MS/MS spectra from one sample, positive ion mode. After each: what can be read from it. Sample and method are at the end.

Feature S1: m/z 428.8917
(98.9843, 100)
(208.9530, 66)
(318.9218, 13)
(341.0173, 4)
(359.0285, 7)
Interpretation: Composition C9H16Cl6O4P+; not identified further. RT = 4766 s

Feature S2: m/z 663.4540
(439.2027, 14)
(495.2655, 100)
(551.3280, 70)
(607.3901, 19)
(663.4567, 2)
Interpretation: [M+H]+ of C42H63O4P, probably Tris(2,4-di-tert-butylphenyl)phosphate, CC(C)(C)c1ccc(OP(=O)(Oc2ccc(C(C)(C)C)cc2C(C)(C)C)Oc2ccc(C(C)(C)C)cc2C(C)(C)C)c(C(C)(C)C)c1. Class: Organic phosphoric acids and derivatives. RT = 4814 s.
Possible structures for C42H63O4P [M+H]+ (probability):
- 0.80 Tris(2,4-di-tert-butylphenyl)phosphate, CC(C)(C)c1ccc(OP(=O)(Oc2ccc(C(C)(C)C)cc2C(C)(C)C)Oc2ccc(C(C)(C)C)cc2C(C)(C)C)c(C(C)(C)C)c1
- 0.04 tris(3,5-ditert-butylphenyl) phosphate, CC(C)(C)c1cc(OP(=O)(Oc2cc(C(C)(C)C)cc(C(C)(C)C)c2)Oc2cc(C(C)(C)C)cc(C(C)(C)C)c2)cc(C(C)(C)C)c1
- 0.16 other
Peaks:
- 439.2027 C26H32O4P+
- 495.2655 C30H40O4P+
- 551.3280 C34H48O4P+
- 607.3901 C38H56O4P+ loss of C4H8
- 663.4567 precursor

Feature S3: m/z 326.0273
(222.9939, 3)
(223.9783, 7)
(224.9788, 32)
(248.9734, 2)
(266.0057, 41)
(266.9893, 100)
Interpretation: Reads as inorganic or metal-containing ion. This scan alone may not settle the call. RT = 4822 s

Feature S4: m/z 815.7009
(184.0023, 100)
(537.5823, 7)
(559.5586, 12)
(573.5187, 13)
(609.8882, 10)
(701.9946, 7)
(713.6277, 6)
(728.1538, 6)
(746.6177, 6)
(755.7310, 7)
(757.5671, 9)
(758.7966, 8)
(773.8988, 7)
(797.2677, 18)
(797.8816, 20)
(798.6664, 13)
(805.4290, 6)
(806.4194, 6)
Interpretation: Best ion formula, uncertain: C47H96N2O6P+. RT = 4818 s

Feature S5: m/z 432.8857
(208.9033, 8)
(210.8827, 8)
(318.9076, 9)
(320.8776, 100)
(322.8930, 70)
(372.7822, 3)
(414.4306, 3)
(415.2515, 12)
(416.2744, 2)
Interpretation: Reads as inorganic or metal-containing ion. This scan alone may not settle the call. RT = 4761 s

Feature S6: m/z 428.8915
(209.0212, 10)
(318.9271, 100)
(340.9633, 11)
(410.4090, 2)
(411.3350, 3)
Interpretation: Composition C9H16Cl6O4P+; not identified further. This scan alone may not settle the call. Some main peaks are unassigned, so the spectrum may be mixed. RT = 4832 s

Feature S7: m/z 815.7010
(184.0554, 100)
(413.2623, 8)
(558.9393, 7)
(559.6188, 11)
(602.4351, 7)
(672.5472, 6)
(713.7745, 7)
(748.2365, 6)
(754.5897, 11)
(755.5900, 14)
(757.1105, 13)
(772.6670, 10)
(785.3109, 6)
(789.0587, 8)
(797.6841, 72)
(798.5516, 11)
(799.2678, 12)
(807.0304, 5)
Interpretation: Best ion formula, uncertain: C47H96N2O6P+. RT = 4755 s

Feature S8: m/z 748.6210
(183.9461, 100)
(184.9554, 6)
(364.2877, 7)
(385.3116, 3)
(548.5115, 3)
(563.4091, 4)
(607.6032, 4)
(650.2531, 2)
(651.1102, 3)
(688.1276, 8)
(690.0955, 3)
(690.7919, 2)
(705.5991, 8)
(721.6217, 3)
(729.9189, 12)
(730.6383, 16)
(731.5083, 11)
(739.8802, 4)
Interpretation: Best ion formula, uncertain: C42H87NO7P+. Some main peaks are unassigned, so the spectrum may be mixed. RT = 4787 s

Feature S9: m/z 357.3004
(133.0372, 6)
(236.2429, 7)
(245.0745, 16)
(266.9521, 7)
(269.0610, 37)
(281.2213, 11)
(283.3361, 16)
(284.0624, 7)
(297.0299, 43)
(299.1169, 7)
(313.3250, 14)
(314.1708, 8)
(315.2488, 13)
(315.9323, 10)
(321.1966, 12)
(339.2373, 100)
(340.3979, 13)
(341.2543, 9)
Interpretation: Best ion formula, uncertain: C21H41O4+. This scan alone may not settle the call. Some main peaks are unassigned, so the spectrum may be mixed. RT = 4784 s

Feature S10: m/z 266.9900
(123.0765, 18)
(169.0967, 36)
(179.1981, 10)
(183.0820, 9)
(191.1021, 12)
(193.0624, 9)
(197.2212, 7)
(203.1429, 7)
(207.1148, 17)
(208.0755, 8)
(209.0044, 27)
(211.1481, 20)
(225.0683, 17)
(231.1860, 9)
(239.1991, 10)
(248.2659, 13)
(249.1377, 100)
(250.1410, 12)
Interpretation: Reads as inorganic or metal-containing ion. This scan alone may not settle the call. RT = 4782 s

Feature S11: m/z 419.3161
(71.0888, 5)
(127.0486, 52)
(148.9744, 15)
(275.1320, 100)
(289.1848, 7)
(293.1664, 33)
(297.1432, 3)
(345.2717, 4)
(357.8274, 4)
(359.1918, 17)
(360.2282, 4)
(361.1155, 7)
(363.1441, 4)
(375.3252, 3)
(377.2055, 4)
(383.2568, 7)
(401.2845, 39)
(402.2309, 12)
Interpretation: Best ion formula, uncertain: C26H43O4+. This scan alone may not settle the call. Some main peaks are unassigned, so the spectrum may be mixed. RT = 4760 s

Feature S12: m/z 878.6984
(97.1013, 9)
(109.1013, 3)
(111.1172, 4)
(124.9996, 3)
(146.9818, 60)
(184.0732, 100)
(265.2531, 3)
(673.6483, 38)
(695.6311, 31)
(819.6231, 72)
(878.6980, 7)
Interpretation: Precursor loses C3H9N to 819.6231. Low-mass fragments fit 97.1013 C7H13+. RT = 4830 s

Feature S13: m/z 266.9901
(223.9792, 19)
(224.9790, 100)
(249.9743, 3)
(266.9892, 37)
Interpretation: Reads as inorganic or metal-containing ion. RT = 4846 s

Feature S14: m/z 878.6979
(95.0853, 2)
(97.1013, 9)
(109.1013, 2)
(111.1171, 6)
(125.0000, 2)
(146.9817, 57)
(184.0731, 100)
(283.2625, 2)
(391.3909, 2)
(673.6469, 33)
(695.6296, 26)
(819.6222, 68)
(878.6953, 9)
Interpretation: Precursor loses C3H9N to 819.6222. Low-mass fragments fit 111.1171 C8H15+, 97.1013 C7H13+. RT = 4770 s

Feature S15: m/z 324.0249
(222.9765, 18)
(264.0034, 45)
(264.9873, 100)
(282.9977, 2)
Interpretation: Reads as inorganic or metal-containing ion. This scan alone may not settle the call. RT = 4808 s

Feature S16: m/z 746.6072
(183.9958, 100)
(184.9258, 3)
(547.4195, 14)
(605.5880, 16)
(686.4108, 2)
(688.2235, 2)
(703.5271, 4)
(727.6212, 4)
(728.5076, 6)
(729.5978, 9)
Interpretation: Best ion formula, uncertain: C42H85NO7P+. This scan alone may not settle the call. RT = 4789 s

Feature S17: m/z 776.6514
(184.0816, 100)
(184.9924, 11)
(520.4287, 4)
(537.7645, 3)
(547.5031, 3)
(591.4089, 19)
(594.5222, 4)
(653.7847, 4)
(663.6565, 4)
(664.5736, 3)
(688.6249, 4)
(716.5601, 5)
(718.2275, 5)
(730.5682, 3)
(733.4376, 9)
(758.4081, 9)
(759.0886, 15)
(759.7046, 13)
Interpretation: Best ion formula, uncertain: C44H91NO7P+. This scan alone may not settle the call. RT = 4796 s

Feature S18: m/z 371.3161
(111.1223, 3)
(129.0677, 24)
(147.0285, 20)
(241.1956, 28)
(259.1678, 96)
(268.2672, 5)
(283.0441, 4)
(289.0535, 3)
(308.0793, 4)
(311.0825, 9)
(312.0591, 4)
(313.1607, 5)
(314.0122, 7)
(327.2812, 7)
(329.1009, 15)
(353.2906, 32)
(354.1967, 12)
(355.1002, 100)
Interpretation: Composition C22H43O4+; not identified further. This scan alone may not settle the call. Some main peaks are unassigned, so the spectrum may be mixed. RT = 4768 s

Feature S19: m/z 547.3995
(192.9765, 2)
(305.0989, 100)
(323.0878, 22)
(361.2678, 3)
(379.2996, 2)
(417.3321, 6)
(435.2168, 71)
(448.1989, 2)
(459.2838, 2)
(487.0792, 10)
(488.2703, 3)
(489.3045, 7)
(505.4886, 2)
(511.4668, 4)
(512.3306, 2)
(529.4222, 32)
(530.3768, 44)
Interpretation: Composition C33H55O6+; not identified further. This scan alone may not settle the call. Some main peaks are unassigned, so the spectrum may be mixed. RT = 4810 s

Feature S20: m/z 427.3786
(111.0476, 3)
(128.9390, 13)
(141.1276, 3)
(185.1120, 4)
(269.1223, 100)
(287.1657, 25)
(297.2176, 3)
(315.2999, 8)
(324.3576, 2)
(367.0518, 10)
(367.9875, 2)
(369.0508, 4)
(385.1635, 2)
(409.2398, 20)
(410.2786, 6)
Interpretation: Composition C26H51O4+; not identified further. This scan alone may not settle the call. Some main peaks are unassigned, so the spectrum may be mixed. RT = 4833 s

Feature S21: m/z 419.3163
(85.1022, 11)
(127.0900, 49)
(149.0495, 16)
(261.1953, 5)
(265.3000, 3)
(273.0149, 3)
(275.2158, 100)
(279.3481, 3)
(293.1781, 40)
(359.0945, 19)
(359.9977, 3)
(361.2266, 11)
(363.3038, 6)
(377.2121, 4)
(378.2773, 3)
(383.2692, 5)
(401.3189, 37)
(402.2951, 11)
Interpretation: Best ion formula, uncertain: C26H43O4+. This scan alone may not settle the call. Some main peaks are unassigned, so the spectrum may be mixed. RT = 4823 s

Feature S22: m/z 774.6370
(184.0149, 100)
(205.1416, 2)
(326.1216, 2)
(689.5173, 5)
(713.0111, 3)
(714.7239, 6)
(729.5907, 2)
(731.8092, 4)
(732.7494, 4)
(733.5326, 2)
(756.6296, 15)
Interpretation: A weak lead: PC O-36:1, C44H88NO7P, [M+H]+. This scan alone may not settle the call. RT = 4805 s.
Peaks:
- 184.0149 C7H7NO3P+

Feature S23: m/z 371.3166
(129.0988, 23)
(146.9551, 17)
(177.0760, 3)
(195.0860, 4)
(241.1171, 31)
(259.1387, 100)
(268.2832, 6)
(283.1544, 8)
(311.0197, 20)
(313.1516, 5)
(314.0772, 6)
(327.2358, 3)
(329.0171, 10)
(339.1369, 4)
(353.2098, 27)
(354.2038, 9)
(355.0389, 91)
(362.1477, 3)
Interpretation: Composition C22H43O4+; not identified further. This scan alone may not settle the call. Some main peaks are unassigned, so the spectrum may be mixed. RT = 4841 s

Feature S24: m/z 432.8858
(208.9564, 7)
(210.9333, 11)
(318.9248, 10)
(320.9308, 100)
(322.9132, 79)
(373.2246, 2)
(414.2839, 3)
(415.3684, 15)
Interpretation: Reads as inorganic or metal-containing ion. This scan alone may not settle the call. RT = 4824 s

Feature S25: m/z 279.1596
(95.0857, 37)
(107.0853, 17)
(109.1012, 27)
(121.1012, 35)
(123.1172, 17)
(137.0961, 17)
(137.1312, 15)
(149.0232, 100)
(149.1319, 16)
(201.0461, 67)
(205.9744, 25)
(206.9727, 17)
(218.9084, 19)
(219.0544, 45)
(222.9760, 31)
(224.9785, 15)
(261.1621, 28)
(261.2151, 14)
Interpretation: C16H23O4+; most likely C16H22O4 as [M+H]+. No structure assigned. Class: Benzene and substituted derivatives. RT = 4785 s.
Peaks:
- 95.0857 C7H11+
- 107.0853 C8H11+
- 109.1012 C8H13+
- 121.1012 C9H13+
- 123.1172 C9H15+
- 137.0961 C9H13O+
- 149.0232 C8H5O3+
- 149.1319 C11H17+

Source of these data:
Organism or sample type: Homo sapiens
MS platform: LTQ Orbitrap Velos
Sample: time: 36 h; strain: Calu-3; material: cultured lung cells, lipid extract; extract: MPLEx chloroform/methanol, organic phase (lipids); treatment: mock infection; method: lipidomics LC-MS/MS, positive mode, C18 column, LTQ Orbitrap Velos
Dataset: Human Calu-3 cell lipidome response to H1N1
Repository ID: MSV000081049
